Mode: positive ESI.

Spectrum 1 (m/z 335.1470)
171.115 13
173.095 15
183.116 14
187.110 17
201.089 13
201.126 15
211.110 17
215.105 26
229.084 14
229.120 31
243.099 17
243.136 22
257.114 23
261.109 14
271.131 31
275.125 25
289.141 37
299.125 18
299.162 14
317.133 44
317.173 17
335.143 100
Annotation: Neutral losses: 2 H2O to 299.125, CH2O2 to 289.141, CH2O2 + H2O to 271.131, C6H10O5 to 173.095. Fragments with one fitting formula: 171.115 C13H15+. No confident formula. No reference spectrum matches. RT 291 s.

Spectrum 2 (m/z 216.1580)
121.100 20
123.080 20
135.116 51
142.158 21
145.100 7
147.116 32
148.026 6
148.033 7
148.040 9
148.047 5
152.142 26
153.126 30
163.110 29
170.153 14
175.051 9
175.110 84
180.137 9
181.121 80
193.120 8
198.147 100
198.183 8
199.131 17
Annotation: Ion C11H22NO3+, likely [M+H]+ of C11H21NO3; structure open. RT 294 s.
Peak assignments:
m/z 121.100 C9H13+ (C2H9NO3 lost)
m/z 123.080 C8H11O+ (C3H11NO2 lost)
m/z 135.116 C10H15+ (CH7NO3 lost)
m/z 142.158 C9H20N+ (C2H2O3 lost)
m/z 145.100 C11H13+ (H9NO3 lost)
m/z 152.142 C10H18N+ (CH2O2 + H2O lost)
m/z 153.126 C10H17O+ (CH5NO2 lost)
m/z 163.110 C11H15O+ (2 H2O + NH3 lost)
m/z 170.153 C10H20NO+ (CH2O2 lost)
m/z 180.137 C11H18NO+ (2 H2O lost)
m/z 181.121 C11H17O2+ (H2O + NH3 lost)
m/z 198.147 C11H20NO2+ (H2O lost)
m/z 199.131 C11H19O3+ (NH3 lost)

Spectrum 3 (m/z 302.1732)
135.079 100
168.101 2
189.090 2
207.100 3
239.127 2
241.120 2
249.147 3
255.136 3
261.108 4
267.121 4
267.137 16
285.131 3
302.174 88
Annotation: Tentatively 4-[2-[4-(oxiran-2-ylmethoxy)phenyl]propan-2-yl]phenol, CC(C)(c1ccc(O)cc1)c1ccc(OCC2CO2)cc1 or a related isomer (C18H20O3, [M+NH4]+). RT 298 s.
Peak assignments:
m/z 135.079 C9H11O+
m/z 267.137 C18H19O2+ (H2O + NH3 lost)
m/z 302.174 C18H24NO3+ precursor
Ranked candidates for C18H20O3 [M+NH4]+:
0.27 4-[2-[4-(oxiran-2-ylmethoxy)phenyl]propan-2-yl]phenol, CC(C)(c1ccc(O)cc1)c1ccc(OCC2CO2)cc1
0.73 other

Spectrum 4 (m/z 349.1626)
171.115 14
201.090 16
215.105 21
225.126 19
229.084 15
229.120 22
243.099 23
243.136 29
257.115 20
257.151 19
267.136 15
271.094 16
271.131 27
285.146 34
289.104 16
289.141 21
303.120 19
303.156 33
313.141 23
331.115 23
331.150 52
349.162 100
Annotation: Ion C19H25O6+, likely [M+H]+ of C19H24O6; structure open. RT 300 s.
Peak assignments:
m/z 171.115 C13H15+
m/z 201.090 C13H13O2+
m/z 215.105 C14H15O2+
m/z 225.126 C16H17O+
m/z 229.084 C14H13O3+
m/z 229.120 C15H17O2+
m/z 243.099 C15H15O3+
m/z 243.136 C16H19O2+
m/z 257.115 C16H17O3+ (C3H8O3 lost)
m/z 257.151 C17H21O2+ (C2H4O4 lost)
m/z 267.136 C18H19O2+ (CH6O4 lost)
m/z 271.094 C16H15O4+ (C3H10O2 lost)
m/z 271.131 C17H19O3+ (C2H6O3 lost)
m/z 285.146 C18H21O3+ (CH2O2 + H2O lost)
m/z 289.104 C16H17O5+ (C3H8O lost)
m/z 289.141 C17H21O4+ (C2H4O2 lost)
m/z 303.120 C17H19O5+ (C2H6O lost)
m/z 303.156 C18H23O4+ (CH2O2 lost)
m/z 313.141 C19H21O4+ (2 H2O lost)
m/z 349.162 C19H25O6+ precursor

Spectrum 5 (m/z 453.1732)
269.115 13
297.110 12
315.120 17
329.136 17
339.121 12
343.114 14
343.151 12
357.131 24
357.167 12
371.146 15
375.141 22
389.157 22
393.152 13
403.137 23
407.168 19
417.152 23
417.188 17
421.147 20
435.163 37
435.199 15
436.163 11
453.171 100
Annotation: Ion C22H29O10+, likely [M+H]+ of C22H28O10; structure open. RT 301 s.
Peak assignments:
m/z 269.115 C17H17O3+
m/z 315.120 C18H19O5+
m/z 329.136 C19H21O5+
m/z 339.121 C20H19O5+
m/z 343.114 C19H19O6+
m/z 343.151 C20H23O5+
m/z 357.131 C20H21O6+ (C2H8O4 lost)
m/z 357.167 C21H25O5+ (CH4O5 lost)
m/z 371.146 C21H23O6+ (CH6O4 lost)
m/z 375.141 C20H23O7+ (C2H6O3 lost)
m/z 389.157 C21H25O7+ (CH2O2 + H2O lost)
m/z 393.152 C20H25O8+ (C2H4O2 lost)
m/z 403.137 C21H23O8+ (CH6O2 lost)
m/z 407.168 C21H27O8+ (CH2O2 lost)
m/z 417.152 C22H25O8+ (2 H2O lost)
m/z 453.171 C22H29O10+ precursor

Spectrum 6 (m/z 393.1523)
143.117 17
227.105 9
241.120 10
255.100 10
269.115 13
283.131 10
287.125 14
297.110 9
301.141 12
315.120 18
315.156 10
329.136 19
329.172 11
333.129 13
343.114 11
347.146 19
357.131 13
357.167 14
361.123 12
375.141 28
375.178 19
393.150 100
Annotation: Ion C20H25O8+, likely [M+H]+ of C20H24O8; structure open. RT 302 s.
Peak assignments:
m/z 227.105 C15H15O2+
m/z 241.120 C16H17O2+
m/z 255.100 C16H15O3+
m/z 269.115 C17H17O3+
m/z 283.131 C18H19O3+
m/z 287.125 C17H19O4+
m/z 297.110 C18H17O4+ (C2H8O4 lost)
m/z 301.141 C18H21O4+ (C2H4O4 lost)
m/z 315.120 C18H19O5+ (C2H6O3 lost)
m/z 315.156 C19H23O4+ (CH2O4 lost)
m/z 329.136 C19H21O5+ (CH2O2 + H2O lost)
m/z 343.114 C19H19O6+ (CH6O2 lost)
m/z 347.146 C19H23O6+ (CH2O2 lost)
m/z 357.131 C20H21O6+ (2 H2O lost)
m/z 375.141 C20H23O7+ (H2O lost)
m/z 393.150 C20H25O8+ precursor

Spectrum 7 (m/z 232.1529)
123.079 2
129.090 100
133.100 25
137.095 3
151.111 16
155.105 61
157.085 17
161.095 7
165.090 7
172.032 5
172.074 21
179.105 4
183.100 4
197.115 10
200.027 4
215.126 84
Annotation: Composition C11H22NO4+; not identified further. A better scan would help confirm this. RT 305 s.
Peak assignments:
m/z 129.090 C7H13O2+
m/z 133.100 C10H13+ (CH9NO4 lost)
m/z 151.111 C10H15O+ (CH7NO3 lost)
m/z 155.105 C9H15O2+ (C2H7NO2 lost)
m/z 157.085 C8H13O3+ (C3H9NO lost)
m/z 161.095 C11H13O+ (H9NO3 lost)
m/z 165.090 C10H13O2+ (CH9NO2 lost)
m/z 179.105 C11H15O2+ (2 H2O + NH3 lost)
m/z 183.100 C10H15O3+ (CH7NO lost)
m/z 197.115 C11H17O3+ (H2O + NH3 lost)
m/z 215.126 C11H19O4+ (NH3 lost)

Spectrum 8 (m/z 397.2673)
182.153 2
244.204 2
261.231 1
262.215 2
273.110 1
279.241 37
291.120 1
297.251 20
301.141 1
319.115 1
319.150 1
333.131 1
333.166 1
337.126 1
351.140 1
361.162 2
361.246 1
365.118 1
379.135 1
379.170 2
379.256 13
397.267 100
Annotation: Tentative composition C21H37N2O5+. RT 308 s.
Peak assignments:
m/z 182.153 C11H20NO+
m/z 244.204 C17H26N+
m/z 262.215 C17H28NO+
m/z 279.241 C17H31N2O+
m/z 297.251 C17H33N2O2+
m/z 379.256 C21H35N2O4+ (H2O lost)
m/z 397.267 C21H37N2O5+ precursor

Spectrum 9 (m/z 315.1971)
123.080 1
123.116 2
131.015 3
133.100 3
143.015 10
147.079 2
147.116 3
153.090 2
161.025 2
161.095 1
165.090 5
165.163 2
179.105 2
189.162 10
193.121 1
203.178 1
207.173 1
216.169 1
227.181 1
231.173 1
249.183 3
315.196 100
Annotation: Ranked ion formulas (unconfirmed): C17H31O3S+ (score 0.65, explains 96%). Assuming C17H31O3S+: assigned ions: 249.183 C16H25O2+, 231.173 C16H23O+, 227.181 C14H27S+, 207.173 C14H23O+, 203.178 C15H23+, 193.121 C12H17O2+, 189.162 C14H21+, 179.105 C11H15O2+, 165.163 C12H21+, 165.090 C10H13O2+, 161.095 C11H13O+, 161.025 C6H9O3S+, 153.090 C9H13O2+, 147.116 C11H15+, 147.079 C10H11O+, 143.015 C6H7O2S+, 133.100 C10H13+, 131.015 C5H7O2S+, 123.116 C9H15+, 123.080 C8H11O+. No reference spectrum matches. RT 309 s.

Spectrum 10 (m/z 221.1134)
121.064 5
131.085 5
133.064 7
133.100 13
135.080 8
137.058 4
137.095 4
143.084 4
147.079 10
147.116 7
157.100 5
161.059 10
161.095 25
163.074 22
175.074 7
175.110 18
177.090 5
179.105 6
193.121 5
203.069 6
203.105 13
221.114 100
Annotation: Ion C11H18NaO3+, likely [M+Na]+ of C11H18O3; structure open. RT 309 s.
Peak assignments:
m/z 121.064 C8H9O+
m/z 131.085 C10H11+ (CH7NaO3 lost)
m/z 133.064 C9H9O+ (C2H9NaO2 lost)
m/z 133.100 C10H13+ (CH5NaO3 lost)
m/z 135.080 C9H11O+ (C2H7NaO2 lost)
m/z 137.058 C8H9O2+ (C3H9NaO lost)
m/z 137.095 C9H13O+ (C2H5NaO2 lost)
m/z 143.084 C11H11+ (H7NaO3 lost)
m/z 147.079 C10H11O+ (CH7NaO2 lost)
m/z 147.116 C11H15+ (H3NaO3 lost)
m/z 161.095 C11H13O+ (H5NaO2 lost)
m/z 179.105 C11H15O2+ (H3NaO lost)
m/z 221.114 C11H18NaO3+ precursor

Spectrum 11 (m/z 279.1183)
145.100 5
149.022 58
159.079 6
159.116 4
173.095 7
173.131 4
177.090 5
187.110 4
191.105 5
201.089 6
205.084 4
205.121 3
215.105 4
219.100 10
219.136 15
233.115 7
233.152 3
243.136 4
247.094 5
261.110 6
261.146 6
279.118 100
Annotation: Ion C13H20NaO5+, likely [M+Na]+ of C13H20O5; structure open. This ion alone may not settle the call. RT 311 s.
Peak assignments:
m/z 145.100 C11H13+
m/z 149.022 C8H5O3+
m/z 159.079 C11H11O+
m/z 159.116 C12H15+
m/z 173.095 C12H13O+
m/z 177.090 C11H13O2+
m/z 187.110 C13H15O+ (H5NaO4 lost)
m/z 191.105 C12H15O2+ (CH5NaO3 lost)
m/z 201.089 C13H13O2+ (H7NaO3 lost)
m/z 205.084 C12H13O3+ (CH7NaO2 lost)
m/z 205.121 C13H17O2+ (H3NaO3 lost)
m/z 219.100 C13H15O3+ (H5NaO2 lost)
m/z 279.118 C13H20NaO5+ precursor

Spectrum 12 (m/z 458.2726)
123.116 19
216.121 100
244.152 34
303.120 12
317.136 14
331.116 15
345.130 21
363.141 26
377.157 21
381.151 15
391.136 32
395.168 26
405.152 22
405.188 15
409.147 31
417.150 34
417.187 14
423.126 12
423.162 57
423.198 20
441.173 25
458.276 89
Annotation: Fragments with one fitting formula: 123.116 C9H15+. No confident formula. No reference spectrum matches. RT 315 s.

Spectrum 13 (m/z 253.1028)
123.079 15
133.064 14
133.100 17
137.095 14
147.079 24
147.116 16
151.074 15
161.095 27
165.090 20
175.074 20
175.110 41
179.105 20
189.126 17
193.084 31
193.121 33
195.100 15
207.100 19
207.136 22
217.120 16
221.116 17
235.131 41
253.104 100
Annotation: Ion C11H18NaO5+, likely [M+Na]+ of C11H18O5; structure open. RT 316 s.
Peak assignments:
m/z 123.079 C8H11O+
m/z 133.064 C9H9O+
m/z 133.100 C10H13+
m/z 137.095 C9H13O+
m/z 147.079 C10H11O+
m/z 151.074 C9H11O2+
m/z 161.095 C11H13O+ (H5NaO4 lost)
m/z 165.090 C10H13O2+ (CH5NaO3 lost)
m/z 175.074 C11H11O2+ (H7NaO3 lost)
m/z 179.105 C11H15O2+ (H3NaO3 lost)
m/z 193.084 C11H13O3+ (H5NaO2 lost)
m/z 195.100 C11H15O3+ (H3NaO2 lost)
m/z 253.104 C11H18NaO5+ precursor

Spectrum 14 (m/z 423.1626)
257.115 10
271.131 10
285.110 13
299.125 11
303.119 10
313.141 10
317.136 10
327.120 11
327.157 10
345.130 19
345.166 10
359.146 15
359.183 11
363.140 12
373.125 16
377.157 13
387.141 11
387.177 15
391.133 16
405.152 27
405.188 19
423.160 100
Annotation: Ion C21H27O9+, likely [M+H]+ of C21H26O9; structure open. RT 321 s.
Peak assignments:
m/z 257.115 C16H17O3+
m/z 271.131 C17H19O3+
m/z 285.110 C17H17O4+
m/z 299.125 C18H19O4+
m/z 313.141 C19H21O4+
m/z 317.136 C18H21O5+
m/z 327.120 C19H19O5+ (C2H8O4 lost)
m/z 327.157 C20H23O4+ (CH4O5 lost)
m/z 345.130 C19H21O6+ (C2H6O3 lost)
m/z 359.146 C20H23O6+ (CH2O2 + H2O lost)
m/z 373.125 C20H21O7+ (CH6O2 lost)
m/z 377.157 C20H25O7+ (CH2O2 lost)
m/z 387.141 C21H23O7+ (2 H2O lost)
m/z 405.152 C21H25O8+ (H2O lost)
m/z 423.160 C21H27O9+ precursor

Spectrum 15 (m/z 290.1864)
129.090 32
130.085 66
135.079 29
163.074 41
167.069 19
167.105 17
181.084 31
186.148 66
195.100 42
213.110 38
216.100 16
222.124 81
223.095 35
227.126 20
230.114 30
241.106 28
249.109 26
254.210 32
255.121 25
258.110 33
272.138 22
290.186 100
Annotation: Reads as calcium adduct ion (CaC12H30N2O3+). RT 322 s.

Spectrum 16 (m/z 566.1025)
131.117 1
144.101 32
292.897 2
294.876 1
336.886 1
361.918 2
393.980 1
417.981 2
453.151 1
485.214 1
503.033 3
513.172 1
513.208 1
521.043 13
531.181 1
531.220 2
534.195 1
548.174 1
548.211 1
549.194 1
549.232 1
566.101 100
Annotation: Neutral losses: C2H7N to 521.043. Fragments with one fitting formula: 144.101 C7H14NO2+. No confident formula. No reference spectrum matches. RT 324 s.

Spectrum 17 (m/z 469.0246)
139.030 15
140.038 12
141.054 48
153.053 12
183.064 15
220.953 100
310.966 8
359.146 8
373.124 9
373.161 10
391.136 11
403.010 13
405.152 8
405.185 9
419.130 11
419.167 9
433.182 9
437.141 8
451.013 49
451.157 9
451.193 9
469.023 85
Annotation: Neutral losses: H2O to 451.013. Fragments with one fitting formula: 153.053 C8H9O3+, 141.054 C7H9O3+. Ranked ion formulas (unconfirmed): C13H20NaO13P2+ (score 0.10, explains 53%). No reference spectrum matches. RT 324 s.

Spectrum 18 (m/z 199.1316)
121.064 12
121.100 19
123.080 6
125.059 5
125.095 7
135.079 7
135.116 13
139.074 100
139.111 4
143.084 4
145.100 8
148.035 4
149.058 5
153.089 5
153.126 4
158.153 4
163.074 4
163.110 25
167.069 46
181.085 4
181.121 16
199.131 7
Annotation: Ion C11H19O3+, likely [M+H]+ of C11H18O3; structure open. RT 324 s.
Peak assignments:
m/z 121.064 C8H9O+ (C3H10O2 lost)
m/z 121.100 C9H13+ (C2H6O3 lost)
m/z 123.080 C8H11O+ (C3H8O2 lost)
m/z 125.059 C7H9O2+ (C4H10O lost)
m/z 125.095 C8H13O+ (C3H6O2 lost)
m/z 135.079 C9H11O+ (C2H8O2 lost)
m/z 135.116 C10H15+ (CH2O2 + H2O lost)
m/z 139.074 C8H11O2+ (C3H8O lost)
m/z 145.100 C11H13+ (3 H2O lost)
m/z 153.089 C9H13O2+ (C2H6O lost)
m/z 153.126 C10H17O+ (CH2O2 lost)
m/z 163.110 C11H15O+ (2 H2O lost)
m/z 181.121 C11H17O2+ (H2O lost)
m/z 199.131 C11H19O3+ precursor

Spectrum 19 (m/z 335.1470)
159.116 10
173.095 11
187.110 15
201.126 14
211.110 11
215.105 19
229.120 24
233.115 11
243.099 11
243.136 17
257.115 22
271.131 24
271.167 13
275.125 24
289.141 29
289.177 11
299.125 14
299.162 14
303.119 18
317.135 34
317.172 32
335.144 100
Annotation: Neutral losses: H2O to 317.135, CH2O2 to 289.141, C2H4O2 to 275.125, CH2O2 + H2O to 271.131. Fragments with one fitting formula: 159.116 C12H15+. No confident formula. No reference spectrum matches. RT 326 s.

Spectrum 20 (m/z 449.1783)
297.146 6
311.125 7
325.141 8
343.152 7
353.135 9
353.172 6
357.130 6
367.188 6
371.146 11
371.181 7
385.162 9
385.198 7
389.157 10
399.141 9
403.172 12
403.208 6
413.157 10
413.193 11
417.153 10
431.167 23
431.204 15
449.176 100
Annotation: Ion C23H29O9+, likely [M+H]+ of C23H28O9; structure open. RT 333 s.
Peak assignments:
m/z 297.146 C19H21O3+
m/z 311.125 C19H19O4+
m/z 325.141 C20H21O4+
m/z 343.152 C20H23O5+
m/z 353.135 C21H21O5+ (C2H8O4 lost)
m/z 353.172 C22H25O4+ (CH4O5 lost)
m/z 357.130 C20H21O6+ (C3H8O3 lost)
m/z 371.146 C21H23O6+ (C2H6O3 lost)
m/z 371.181 C22H27O5+ (CH2O4 lost)
m/z 385.162 C22H25O6+ (CH2O2 + H2O lost)
m/z 389.157 C21H25O7+ (C2H4O2 lost)
m/z 399.141 C22H23O7+ (CH6O2 lost)
m/z 403.172 C22H27O7+ (CH2O2 lost)
m/z 413.157 C23H25O7+ (2 H2O lost)
m/z 431.167 C23H27O8+ (H2O lost)
m/z 449.176 C23H29O9+ precursor

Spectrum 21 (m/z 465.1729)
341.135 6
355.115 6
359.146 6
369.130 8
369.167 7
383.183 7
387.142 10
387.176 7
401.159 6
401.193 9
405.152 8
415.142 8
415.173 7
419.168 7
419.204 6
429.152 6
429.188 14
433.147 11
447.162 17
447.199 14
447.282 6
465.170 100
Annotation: Ion C23H29O10+, likely [M+H]+ of C23H28O10; structure open. RT 334 s.
Peak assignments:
m/z 341.135 C20H21O5+
m/z 355.115 C20H19O6+
m/z 359.146 C20H23O6+
m/z 369.130 C21H21O6+ (C2H8O4 lost)
m/z 369.167 C22H25O5+ (CH4O5 lost)
m/z 387.142 C21H23O7+ (C2H6O3 lost)
m/z 387.176 C22H27O6+ (CH2O4 lost)
m/z 405.152 C21H25O8+ (C2H4O2 lost)
m/z 419.168 C22H27O8+ (CH2O2 lost)
m/z 429.152 C23H25O8+ (2 H2O lost)
m/z 433.147 C22H25O9+ (CH4O lost)
m/z 447.162 C23H27O9+ (H2O lost)
m/z 465.170 C23H29O10+ precursor

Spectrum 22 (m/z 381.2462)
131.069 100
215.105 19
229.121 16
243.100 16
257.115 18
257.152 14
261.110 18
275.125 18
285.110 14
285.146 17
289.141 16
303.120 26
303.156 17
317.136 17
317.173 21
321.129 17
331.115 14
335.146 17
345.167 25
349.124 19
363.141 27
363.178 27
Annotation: Tentative composition C18H37O8+. This ion alone may not settle the call. Much of the strong signal is not assigned to this ion. RT 335 s.

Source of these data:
Listed for the study as a whole: Synechococcus, environmental samples
Acquired on: Orbitrap Fusion
Preparation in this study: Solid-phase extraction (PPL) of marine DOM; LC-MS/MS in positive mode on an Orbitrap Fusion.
Study design: Interlaboratory comparison of LC-MS analysis of marine dissolved organic matter and algal extracts. Samples include an algal extract, a marine DOM sample and dilutions of the algal extract in the marine DOM matrix, measured in positive mode.
Sample: material: marine DOM (PPL extract); method: positive mode MS2, Orbitrap Fusion
Title: DOM Interlab-LCMS 2021 - lab20
